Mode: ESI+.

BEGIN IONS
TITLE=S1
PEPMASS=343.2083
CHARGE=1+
105.0338 6 C7H5O+
125.0963 8
143.1064 6 C8H15O2+
163.0775 8
181.0493 22
183.0990 100 C8H16NaO3+
184.1052 13
193.0500 4
203.0255 13
215.0372 5
217.0778 5
221.0355 5
END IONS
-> Tentative composition C16H32NaO6+. Observed at 59 s.

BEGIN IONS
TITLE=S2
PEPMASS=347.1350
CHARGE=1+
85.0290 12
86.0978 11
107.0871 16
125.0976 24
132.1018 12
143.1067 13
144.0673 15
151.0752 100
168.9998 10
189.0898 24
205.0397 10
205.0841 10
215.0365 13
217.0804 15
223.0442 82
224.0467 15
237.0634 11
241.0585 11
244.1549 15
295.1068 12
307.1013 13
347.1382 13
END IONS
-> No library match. Formula: undetermined. Fragments with one fitting formula: 143.1067 C8H15O2+, 132.1018 C6H14NO2+, 85.0290 C4H5O2+. Observed at 59 s.

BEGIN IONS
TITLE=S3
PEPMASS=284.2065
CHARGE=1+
89.0602 59 C4H9O2+
133.0859 53 C6H13O3+
151.0962 5 C6H15O4+
171.0852 4
177.1120 9
195.1227 4 C8H19O5+
206.0695 4
239.1486 100 C10H23O6+
240.1520 15
END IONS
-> [M+NH4]+ of C12H26O6; best candidate, uncertain: 3,6,9,12,15-Pentaoxaheptadecan-1-ol, CCOCCOCCOCCOCCOCCO. Class: Organooxygen compounds. Observed at 60 s.
Structure candidates for C12H26O6 [M+NH4]+, most likely first: 3,6,9,12,15-Pentaoxaheptadecan-1-ol, CCOCCOCCOCCOCCOCCO (55%); none of these (45%)

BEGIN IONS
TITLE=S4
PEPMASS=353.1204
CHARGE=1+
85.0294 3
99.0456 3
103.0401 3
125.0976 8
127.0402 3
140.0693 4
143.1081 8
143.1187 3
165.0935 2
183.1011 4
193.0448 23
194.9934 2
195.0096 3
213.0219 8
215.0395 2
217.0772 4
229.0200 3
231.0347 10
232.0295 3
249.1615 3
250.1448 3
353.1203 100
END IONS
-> Tentative composition C15H22NaO8+. A better scan would help confirm this. Observed at 61 s.

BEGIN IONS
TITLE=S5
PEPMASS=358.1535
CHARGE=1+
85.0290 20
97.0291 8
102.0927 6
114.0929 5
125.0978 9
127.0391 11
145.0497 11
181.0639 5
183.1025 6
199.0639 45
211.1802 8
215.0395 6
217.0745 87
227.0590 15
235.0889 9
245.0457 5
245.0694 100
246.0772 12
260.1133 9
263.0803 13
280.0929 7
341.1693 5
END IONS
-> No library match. Formula: undetermined. Fragments with one fitting formula: 145.0497 C6H9O4+, 127.0391 C6H7O3+, 97.0291 C5H5O2+, 85.0290 C4H5O2+. Observed at 61 s.

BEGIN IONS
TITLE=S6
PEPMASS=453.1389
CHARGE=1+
123.0442 51 C7H7O2+
124.0477 4
139.0388 100 C7H7O3+
140.0441 9
147.0440 14 C9H7O2+
165.0545 23 C9H9O3+
207.0654 6 C11H11O4+
291.0858 32 C15H15O6+
292.0886 6
END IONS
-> Tentatively Catechin 7-O-glucopyranoside, OCC1OC(Oc2cc(O)c3c(c2)OC(c2ccc(O)c(O)c2)C(O)C3)C(O)C(O)C1O or a related isomer (C21H24O11, [M+H]+). Class: Flavonoids. Observed at 62 s.
Structure candidates for C21H24O11 [M+H]+, most likely first: Catechin 7-O-glucopyranoside, OCC1OC(Oc2cc(O)c3c(c2)OC(c2ccc(O)c(O)c2)C(O)C3)C(O)C(O)C1O (50%); Catechin-5-O-glucoside, OCC1OC(Oc2cc(O)cc3c2CC(O)C(c2ccc(O)c(O)c2)O3)C(O)C(O)C1O (17%); Catechin 4'-O-glucopyranoside, OCC1OC(Oc2ccc(C3Oc4cc(O)cc(O)c4CC3O)cc2O)C(O)C(O)C1O (7%); Catechin 3'-glucoside, OCC1OC(Oc2cc(C3Oc4cc(O)cc(O)c4CC3O)ccc2O)C(O)C(O)C1O (5%); none of these (21%)

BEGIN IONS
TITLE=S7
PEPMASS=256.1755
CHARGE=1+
81.0706 5 C6H9+
89.0602 100 C4H9O2+ (piece *CCOCCO)
90.0636 5
95.0494 4 C6H7O+
99.0444 5 C5H7O2+
109.0653 4 C7H9O+
111.0808 6 C7H11O+
123.1169 10 C9H15+
133.0859 67 C6H13O3+ (piece *CCOCCOCCO)
134.0892 5
140.0682 14
151.0963 5 C6H15O4+ (piece *OCCOCCOCCO)
177.1120 8 C8H17O4+ (piece *CCOCCOCCOCCO)
195.1222 4 C8H19O5+ (piece *OCCOCCOCCOCCO)
215.0370 6
239.1277 4
239.1485 77 C10H23O6+
240.1519 11
END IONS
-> Likely pentaethylene glycol, OCCOCCOCCOCCOCCO (C10H22O6, [M+NH4]+). Observed at 62 s.
Structure candidates for C10H22O6 [M+NH4]+, most likely first: pentaethylene glycol, OCCOCCOCCOCCOCCO (80%); none of these (20%)

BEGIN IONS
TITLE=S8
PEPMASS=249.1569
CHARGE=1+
107.0858 11 C8H11+
125.0962 14
136.0732 100 C6H11NNaO+
137.0770 8
183.0992 9
END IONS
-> Tentative composition C12H22N2NaO2+. This ion alone may not settle the call. Observed at 62 s.

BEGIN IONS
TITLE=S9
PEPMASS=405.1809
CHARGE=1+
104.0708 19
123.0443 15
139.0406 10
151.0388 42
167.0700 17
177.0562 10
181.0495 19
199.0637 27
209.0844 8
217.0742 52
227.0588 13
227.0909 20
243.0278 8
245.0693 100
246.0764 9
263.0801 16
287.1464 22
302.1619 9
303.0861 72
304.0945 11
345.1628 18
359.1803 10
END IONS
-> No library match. Formula: undetermined. Fragments with one fitting formula: 123.0443 C7H7O2+, 104.0708 C4H10NO2+. Observed at 63 s.

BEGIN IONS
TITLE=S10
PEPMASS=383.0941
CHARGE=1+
127.0407 1
140.0682 5
185.0419 20 C6H10NaO5+
186.0449 2
220.0733 1
221.0419 14 C9H10NaO5+
221.0813 1 C12H13O4+
222.0475 1
305.1583 3
383.0933 100 C15H20NaO10+ precursor
END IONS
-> [M+Na]+ of C15H20O10; probably COc1cc(C(=O)OC2OC(CO)C(O)C(O)C2O)cc(O)c1OC or a near isomer. Observed at 63 s.
Structure candidates for C15H20O10 [M+Na]+, most likely first: Benzoic acid + 1O, 2MeO, O-Hex, COc1cc(C(=O)OC2OC(CO)C(O)C(O)C2O)cc(OC)c1O (11%); Glucosyringic acid, COc1cc(C(=O)O)cc(OC)c1OC1OC(CO)C(O)C(O)C1O (10%); COc1cc(C(=O)OC2OC(CO)C(O)C(O)C2O)cc(O)c1OC (6%); none of these (73%)

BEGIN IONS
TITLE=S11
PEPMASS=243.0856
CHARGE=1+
95.0505 15
99.0444 12 C5H7O2+
109.0664 15
123.0442 17 C7H7O2+
137.0599 15 C8H9O2+
140.0466 52 C7H8O3+•
155.0701 100 C8H11O3+
165.0568 19
179.0703 14 C10H11O3+
180.0419 10 C9H8O4+•
181.0521 64
182.0528 9
193.0495 29 C10H9O4+
195.0652 14 C10H11O4+
197.0838 10
198.1487 12
199.0639 41
207.0649 26 C11H11O4+
217.0746 60
225.0755 20 C11H13O5+
227.0587 14
243.0884 39 C11H15O6+ precursor
END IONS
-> [M+H]+ of C11H14O6; best candidate, uncertain: 2,3-dihydroxy-1-(4-hydroxy-3,5-dimethoxyphenyl)propan-1-one, COc1cc(C(=O)C(O)CO)cc(OC)c1O. Observed at 65 s.
Structure candidates for C11H14O6 [M+H]+, most likely first: 2,3-dihydroxy-1-(4-hydroxy-3,5-dimethoxyphenyl)propan-1-one, COc1cc(C(=O)C(O)CO)cc(OC)c1O (57%); methyl 2-hydroxy-2-(4-hydroxy-3,5-dimethoxyphenyl)acetate, COC(=O)C(O)c1cc(OC)c(O)c(OC)c1 (4%); syringylglycerol, COc1cc(C(=O)OCCO)cc(OC)c1O (3%); none of these (36%)

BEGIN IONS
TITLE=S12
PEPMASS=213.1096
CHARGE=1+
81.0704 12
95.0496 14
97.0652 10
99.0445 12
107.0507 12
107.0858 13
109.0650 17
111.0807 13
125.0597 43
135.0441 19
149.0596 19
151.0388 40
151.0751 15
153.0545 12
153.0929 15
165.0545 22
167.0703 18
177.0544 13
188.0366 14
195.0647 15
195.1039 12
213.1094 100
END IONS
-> Tentative composition C9H18NaO4+. The call may need more than this one scan. Observed at 66 s.

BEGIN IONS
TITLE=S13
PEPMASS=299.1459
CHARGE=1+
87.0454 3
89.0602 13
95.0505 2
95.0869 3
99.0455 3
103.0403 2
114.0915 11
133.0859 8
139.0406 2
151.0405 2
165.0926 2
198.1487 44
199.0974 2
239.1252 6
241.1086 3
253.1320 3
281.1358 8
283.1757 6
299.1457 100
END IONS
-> Tentative composition C13H24NaO6+. A better scan would help confirm this. Observed at 67 s.

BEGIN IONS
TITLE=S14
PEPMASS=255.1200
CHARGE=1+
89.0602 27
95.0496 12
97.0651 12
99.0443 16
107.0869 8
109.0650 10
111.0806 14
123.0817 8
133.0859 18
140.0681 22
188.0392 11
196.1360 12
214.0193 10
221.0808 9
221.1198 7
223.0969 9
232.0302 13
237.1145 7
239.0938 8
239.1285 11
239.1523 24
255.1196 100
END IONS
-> Tentative composition C11H20NaO5+. The call may need more than this one scan. Observed at 68 s.

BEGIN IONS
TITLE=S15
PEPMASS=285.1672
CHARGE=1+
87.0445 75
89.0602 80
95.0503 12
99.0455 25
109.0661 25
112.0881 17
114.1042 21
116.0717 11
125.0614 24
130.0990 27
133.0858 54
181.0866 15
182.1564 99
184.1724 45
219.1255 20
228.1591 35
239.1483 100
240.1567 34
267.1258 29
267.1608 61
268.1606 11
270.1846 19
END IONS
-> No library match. Formula: undetermined. Fragments with one fitting formula: 133.0858 C6H13O3+, 89.0602 C4H9O2+, 87.0445 C4H7O2+. Observed at 70 s.

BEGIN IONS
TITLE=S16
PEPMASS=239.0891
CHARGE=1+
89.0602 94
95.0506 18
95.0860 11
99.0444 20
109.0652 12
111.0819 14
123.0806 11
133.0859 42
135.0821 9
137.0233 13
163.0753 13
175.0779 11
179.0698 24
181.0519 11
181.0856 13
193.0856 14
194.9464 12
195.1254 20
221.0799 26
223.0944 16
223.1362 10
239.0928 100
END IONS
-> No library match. Ranked ion formulas (unconfirmed): C10H16NaO5+ (score 0.26, explains 59%). Mass differences fit H2O to 221.0799. Fragments with one fitting formula: 133.0859 C6H13O3+, 109.0652 C7H9O+, 99.0444 C5H7O2+, 95.0860 C7H11+, 89.0602 C4H9O2+. Observed at 71 s.

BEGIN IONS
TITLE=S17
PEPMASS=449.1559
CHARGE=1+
84.0458 10
123.0441 15 C7H7O2+
130.0499 61 C5H8NO3+
139.0408 7
147.0452 6
147.0763 96 C5H11N2O3+
151.0388 37 C8H7O3+
181.0495 10 C9H9O4+
193.0525 8
303.0539 4
303.0858 100 C16H15O6+
304.0893 21
331.1729 17
END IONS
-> Likely formula C21H24N2O9 ([M+H]+, ion C21H25N2O9+). Observed at 71 s.
Structure candidates for C21H24N2O9 [M+H]+, most likely first: NC(=O)CCC(NCc1c(O)cc(O)c2c1OC(c1ccc(O)c(O)c1)C(O)C2)C(=O)O (in silico) (15%); none of these (85%)

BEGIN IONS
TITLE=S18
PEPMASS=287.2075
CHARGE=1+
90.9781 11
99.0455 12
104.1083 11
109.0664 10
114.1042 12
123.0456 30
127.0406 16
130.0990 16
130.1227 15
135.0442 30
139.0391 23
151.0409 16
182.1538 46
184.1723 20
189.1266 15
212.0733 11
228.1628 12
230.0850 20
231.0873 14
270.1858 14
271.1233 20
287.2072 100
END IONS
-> Tentative composition C13H27N4O3+. Observed at 71 s.

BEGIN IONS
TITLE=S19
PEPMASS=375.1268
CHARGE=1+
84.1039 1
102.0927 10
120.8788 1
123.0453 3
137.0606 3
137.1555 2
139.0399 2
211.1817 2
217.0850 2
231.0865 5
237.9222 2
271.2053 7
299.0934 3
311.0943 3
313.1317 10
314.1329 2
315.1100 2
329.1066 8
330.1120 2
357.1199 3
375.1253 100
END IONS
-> Tentative composition C14H24NaO10+. A better scan would help confirm this. Observed at 72 s.

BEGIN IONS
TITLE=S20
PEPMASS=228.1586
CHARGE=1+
81.0705 17 C6H9+
85.0652 21 C5H9O+
86.0969 49 C5H12N+
93.0713 15
95.0505 19
95.0861 21 C7H11+
97.0663 14
99.0455 23
107.0859 16 C8H11+
109.0651 25 C7H9O+
109.1014 15 C8H13+
111.0819 15
114.0916 25 C6H12NO+
116.0708 95 C5H10NO2+
123.0805 100
125.0598 19 C7H9O2+
151.0390 19
151.0754 23 C9H11O2+
151.1135 14
165.0909 77 C10H13O2+
167.0701 23
167.1089 21
END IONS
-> Likely formula C12H21NO3 ([M+H]+, ion C12H22NO3+). Observed at 72 s.

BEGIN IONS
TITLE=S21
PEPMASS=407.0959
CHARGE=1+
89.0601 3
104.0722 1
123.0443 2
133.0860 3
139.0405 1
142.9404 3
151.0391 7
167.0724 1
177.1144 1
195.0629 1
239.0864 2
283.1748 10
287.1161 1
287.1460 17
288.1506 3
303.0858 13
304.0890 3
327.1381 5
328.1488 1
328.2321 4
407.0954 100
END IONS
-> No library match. Formula: undetermined. Fragments with one fitting formula: 133.0860 C6H13O3+, 123.0443 C7H7O2+, 89.0601 C4H9O2+. Observed at 73 s.

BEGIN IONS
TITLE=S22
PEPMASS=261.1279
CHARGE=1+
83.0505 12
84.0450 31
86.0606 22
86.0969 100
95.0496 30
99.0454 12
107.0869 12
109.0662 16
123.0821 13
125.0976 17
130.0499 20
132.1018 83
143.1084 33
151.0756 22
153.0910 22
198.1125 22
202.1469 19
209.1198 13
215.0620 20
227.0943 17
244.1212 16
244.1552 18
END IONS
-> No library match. Formula: undetermined. Fragments with one fitting formula: 132.1018 C6H14NO2+, 130.0499 C5H8NO3+, 95.0496 C6H7O+, 86.0969 C5H12N+, 86.0606 C4H8NO+, 84.0450 C4H6NO+. Observed at 73 s.

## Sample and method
Listed for the study as a whole: Homo sapiens, environmental samples
Mass spectrometer: Orbitrap (Q-Exactive)
Preparation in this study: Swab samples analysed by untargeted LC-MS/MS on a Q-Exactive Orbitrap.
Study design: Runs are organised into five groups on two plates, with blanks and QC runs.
Material: swab
